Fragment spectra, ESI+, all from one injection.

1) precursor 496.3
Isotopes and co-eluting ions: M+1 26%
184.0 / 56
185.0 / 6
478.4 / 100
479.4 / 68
Tentative composition C24H51NO7P+. This spectrum alone may not be enough to confirm it. RT 5379 s. Energy setting: 35.

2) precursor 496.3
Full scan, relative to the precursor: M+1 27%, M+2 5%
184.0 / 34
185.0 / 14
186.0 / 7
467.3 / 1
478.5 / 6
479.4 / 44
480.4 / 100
Tentative composition C24H51NO7P+. This spectrum alone may not be enough to confirm it. RT 5387 s. Energy setting: 35.

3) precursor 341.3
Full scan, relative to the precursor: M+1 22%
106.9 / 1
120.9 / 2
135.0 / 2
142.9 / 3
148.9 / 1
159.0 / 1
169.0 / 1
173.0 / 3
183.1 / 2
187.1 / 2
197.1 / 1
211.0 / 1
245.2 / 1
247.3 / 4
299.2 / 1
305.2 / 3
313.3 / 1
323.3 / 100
Tentative composition C23H33O2+. This spectrum alone may not be enough to confirm it. RT 5371 s. Energy setting: 35.

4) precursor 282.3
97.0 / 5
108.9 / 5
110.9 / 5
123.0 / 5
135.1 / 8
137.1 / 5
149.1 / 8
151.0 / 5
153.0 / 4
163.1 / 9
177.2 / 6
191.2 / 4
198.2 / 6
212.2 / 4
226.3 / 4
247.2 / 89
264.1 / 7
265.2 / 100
Tentative composition C18H36NO+. This spectrum alone may not be enough to confirm it. RT 5362 s. Energy setting: 35.

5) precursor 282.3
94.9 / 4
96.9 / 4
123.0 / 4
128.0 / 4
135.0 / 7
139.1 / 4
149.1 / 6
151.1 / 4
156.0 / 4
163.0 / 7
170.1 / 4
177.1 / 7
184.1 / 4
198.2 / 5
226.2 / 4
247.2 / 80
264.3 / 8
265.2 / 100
Tentative composition C18H36NO+. This spectrum alone may not be enough to confirm it. RT 5366 s. Energy setting: 35.

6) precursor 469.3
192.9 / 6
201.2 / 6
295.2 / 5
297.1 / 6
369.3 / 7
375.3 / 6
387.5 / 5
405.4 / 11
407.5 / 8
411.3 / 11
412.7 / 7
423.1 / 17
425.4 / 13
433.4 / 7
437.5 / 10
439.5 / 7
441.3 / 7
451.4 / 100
Tentative composition C30H45O4+. This spectrum alone may not be enough to confirm it. RT 5350 s. Energy setting: 35.

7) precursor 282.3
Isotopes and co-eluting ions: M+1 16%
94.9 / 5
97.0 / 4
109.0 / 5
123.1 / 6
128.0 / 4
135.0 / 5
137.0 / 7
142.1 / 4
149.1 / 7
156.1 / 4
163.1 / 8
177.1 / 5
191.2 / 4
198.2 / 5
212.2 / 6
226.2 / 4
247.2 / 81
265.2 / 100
Tentative composition C18H36NO+. This spectrum alone may not be enough to confirm it. RT 5394 s. Energy setting: 35.

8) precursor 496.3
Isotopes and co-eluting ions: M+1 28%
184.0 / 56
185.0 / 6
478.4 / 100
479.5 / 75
Tentative composition C24H51NO7P+. This spectrum alone may not be enough to confirm it. RT 5383 s. Energy setting: 35.

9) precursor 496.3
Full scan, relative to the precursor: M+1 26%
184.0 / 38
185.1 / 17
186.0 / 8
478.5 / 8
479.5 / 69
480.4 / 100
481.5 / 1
Tentative composition C24H51NO7P+. This spectrum alone may not be enough to confirm it. RT 5390 s. Energy setting: 35.

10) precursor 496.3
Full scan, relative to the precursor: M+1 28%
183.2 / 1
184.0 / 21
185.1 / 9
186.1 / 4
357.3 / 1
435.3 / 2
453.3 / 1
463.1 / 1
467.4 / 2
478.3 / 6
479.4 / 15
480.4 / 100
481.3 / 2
Tentative composition C24H51NO7P+. This spectrum alone may not be enough to confirm it. RT 5384 s. Energy setting: 35.

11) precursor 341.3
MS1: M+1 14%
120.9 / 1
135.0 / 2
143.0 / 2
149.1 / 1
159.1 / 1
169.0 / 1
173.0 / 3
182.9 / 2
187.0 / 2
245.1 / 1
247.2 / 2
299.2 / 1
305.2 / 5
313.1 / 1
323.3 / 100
Tentative composition C23H33O2+. This spectrum alone may not be enough to confirm it. RT 5376 s. Energy setting: 35.

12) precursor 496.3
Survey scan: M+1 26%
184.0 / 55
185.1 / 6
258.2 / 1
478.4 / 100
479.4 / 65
Tentative composition C24H51NO7P+. This spectrum alone may not be enough to confirm it. RT 5406 s. Energy setting: 35.

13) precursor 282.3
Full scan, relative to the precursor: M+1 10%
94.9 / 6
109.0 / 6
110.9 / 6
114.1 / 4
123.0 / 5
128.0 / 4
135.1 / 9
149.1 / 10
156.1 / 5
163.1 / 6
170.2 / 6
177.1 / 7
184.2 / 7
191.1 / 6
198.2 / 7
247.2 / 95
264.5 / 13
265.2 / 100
Tentative composition C18H36NO+. This spectrum alone may not be enough to confirm it. RT 5398 s. Energy setting: 35.

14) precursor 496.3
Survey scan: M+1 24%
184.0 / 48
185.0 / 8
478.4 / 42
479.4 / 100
Tentative composition C24H51NO7P+. This spectrum alone may not be enough to confirm it. RT 5375 s. Energy setting: 35.

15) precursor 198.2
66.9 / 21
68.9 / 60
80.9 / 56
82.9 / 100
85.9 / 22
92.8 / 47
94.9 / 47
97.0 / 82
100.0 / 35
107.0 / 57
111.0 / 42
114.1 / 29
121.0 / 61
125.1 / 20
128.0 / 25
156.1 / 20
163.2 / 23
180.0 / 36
Tentative composition C12H24NO+. This spectrum alone may not be enough to confirm it. RT 5357 s. Energy setting: 35.

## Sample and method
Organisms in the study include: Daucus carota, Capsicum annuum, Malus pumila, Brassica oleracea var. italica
Mass spectrometer: LTQ-FT (Thermo Fisher Scientific)
Sample: isolate: KDRI2022_SE62_KP015; tissue: fruit; organism: Fragaria x ananassa
Data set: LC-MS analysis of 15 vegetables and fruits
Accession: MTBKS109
